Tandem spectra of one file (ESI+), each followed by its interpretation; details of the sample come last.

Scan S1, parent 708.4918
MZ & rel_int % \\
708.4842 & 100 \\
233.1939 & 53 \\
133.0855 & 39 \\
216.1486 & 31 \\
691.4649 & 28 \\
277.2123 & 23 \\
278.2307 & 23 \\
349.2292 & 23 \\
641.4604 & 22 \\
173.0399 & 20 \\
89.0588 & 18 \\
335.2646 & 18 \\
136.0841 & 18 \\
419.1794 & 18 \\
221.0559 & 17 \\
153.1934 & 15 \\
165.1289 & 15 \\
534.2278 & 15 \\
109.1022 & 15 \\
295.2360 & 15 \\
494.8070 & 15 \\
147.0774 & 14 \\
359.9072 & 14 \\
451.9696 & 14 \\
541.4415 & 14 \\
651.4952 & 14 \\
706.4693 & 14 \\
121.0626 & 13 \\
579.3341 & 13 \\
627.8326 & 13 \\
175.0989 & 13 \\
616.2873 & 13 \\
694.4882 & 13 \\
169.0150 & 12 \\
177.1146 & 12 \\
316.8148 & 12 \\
Tentative composition C36H70NO12+. This scan alone may not settle the call. RT 438 s.

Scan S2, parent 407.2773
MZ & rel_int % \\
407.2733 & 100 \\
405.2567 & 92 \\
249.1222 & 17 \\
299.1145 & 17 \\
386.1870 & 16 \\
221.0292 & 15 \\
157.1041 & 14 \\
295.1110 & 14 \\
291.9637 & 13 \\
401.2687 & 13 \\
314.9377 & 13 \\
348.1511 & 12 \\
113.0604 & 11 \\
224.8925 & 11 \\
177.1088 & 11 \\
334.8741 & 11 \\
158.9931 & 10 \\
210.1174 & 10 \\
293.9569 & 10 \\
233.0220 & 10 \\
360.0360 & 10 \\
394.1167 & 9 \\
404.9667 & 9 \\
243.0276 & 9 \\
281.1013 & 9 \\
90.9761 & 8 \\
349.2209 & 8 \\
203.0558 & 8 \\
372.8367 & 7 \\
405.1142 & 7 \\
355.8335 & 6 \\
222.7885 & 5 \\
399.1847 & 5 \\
Tentative composition C24H39O5+. Some main peaks are unassigned, so the spectrum may be mixed. RT 438 s.

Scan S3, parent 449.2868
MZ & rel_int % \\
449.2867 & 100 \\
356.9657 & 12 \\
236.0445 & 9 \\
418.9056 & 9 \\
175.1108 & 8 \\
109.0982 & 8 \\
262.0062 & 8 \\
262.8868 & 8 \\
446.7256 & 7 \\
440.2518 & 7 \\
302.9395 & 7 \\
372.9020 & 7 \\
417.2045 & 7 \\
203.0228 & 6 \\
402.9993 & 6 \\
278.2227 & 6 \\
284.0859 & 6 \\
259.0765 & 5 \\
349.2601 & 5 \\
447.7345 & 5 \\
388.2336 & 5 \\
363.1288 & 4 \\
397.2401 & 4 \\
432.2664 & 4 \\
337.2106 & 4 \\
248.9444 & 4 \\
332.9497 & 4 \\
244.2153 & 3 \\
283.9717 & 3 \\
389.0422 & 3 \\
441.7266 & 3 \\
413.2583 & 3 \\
Tentative composition C24H42NaO6+. Another ion of the same compound would help confirm this. RT 439 s.

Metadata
Sample origin: Citrus sinensis
Mass spectrometer: maXis 4G
Study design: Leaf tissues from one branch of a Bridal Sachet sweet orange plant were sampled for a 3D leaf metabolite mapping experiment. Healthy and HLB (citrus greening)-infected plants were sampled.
This injection: material: leaf; extract: ethanol (100%)
Project: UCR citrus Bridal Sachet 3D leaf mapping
